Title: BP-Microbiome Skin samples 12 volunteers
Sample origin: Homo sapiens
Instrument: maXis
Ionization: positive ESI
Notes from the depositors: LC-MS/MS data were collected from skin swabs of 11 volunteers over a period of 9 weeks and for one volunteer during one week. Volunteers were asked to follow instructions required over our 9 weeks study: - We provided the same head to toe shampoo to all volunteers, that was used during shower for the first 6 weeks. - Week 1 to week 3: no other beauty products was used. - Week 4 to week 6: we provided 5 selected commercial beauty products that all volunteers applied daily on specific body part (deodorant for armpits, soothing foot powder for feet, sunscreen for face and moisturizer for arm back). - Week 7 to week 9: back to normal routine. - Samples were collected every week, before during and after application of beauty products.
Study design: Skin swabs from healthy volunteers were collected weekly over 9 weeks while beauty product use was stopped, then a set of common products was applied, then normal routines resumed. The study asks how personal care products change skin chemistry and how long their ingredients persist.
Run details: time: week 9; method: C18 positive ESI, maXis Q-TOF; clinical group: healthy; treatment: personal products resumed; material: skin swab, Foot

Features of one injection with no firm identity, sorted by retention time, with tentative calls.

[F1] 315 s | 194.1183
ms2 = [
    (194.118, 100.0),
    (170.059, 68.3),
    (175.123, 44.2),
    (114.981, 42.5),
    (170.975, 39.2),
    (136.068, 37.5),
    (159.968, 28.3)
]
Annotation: Ion formula probably C11H16NO2+. This scan alone may not settle the call. Much of the strong signal is not assigned to this ion.

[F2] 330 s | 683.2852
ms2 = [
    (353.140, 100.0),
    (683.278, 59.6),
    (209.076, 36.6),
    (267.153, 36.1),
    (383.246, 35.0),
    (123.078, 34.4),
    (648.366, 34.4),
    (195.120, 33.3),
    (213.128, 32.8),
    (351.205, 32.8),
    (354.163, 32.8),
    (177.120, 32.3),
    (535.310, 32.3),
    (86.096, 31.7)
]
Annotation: Low-mass fragments fit 86.096 C5H12N+. Possible markers: 86.096 (leucine or isoleucine immonium). No formula scored well. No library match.

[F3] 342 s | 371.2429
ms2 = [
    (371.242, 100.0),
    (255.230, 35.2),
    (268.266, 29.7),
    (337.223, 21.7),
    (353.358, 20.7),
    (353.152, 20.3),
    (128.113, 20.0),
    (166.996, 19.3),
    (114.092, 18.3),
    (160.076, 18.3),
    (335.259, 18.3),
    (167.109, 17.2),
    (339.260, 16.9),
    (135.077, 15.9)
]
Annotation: No formula scored well. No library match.

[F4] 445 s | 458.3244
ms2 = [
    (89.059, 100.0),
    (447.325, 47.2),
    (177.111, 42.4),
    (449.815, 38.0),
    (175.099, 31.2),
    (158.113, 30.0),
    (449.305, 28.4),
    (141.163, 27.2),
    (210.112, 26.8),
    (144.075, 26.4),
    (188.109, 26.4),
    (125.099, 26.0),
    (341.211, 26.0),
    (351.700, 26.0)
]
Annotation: Low-mass fragments fit 141.163 C10H21+, 89.059 C4H9O2+. Possible markers: 89.059 (polyethylene glycol unit). No formula scored well. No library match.

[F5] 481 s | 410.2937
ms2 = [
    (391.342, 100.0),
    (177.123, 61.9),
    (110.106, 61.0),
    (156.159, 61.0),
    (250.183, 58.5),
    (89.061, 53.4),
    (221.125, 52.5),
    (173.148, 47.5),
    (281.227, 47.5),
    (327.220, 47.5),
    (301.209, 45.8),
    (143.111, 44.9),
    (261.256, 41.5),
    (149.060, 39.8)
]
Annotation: Ion formula probably C23H40NO5+. This scan alone may not settle the call. Much of the strong signal is not assigned to this ion.

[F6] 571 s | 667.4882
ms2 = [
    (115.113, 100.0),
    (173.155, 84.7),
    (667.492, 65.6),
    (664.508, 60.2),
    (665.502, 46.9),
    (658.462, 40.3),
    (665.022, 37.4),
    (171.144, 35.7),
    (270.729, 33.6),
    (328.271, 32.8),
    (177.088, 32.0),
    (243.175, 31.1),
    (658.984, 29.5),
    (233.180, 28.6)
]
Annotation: Low-mass fragments fit 173.155 C10H21O2+, 115.113 C7H15O+. No formula scored well. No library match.
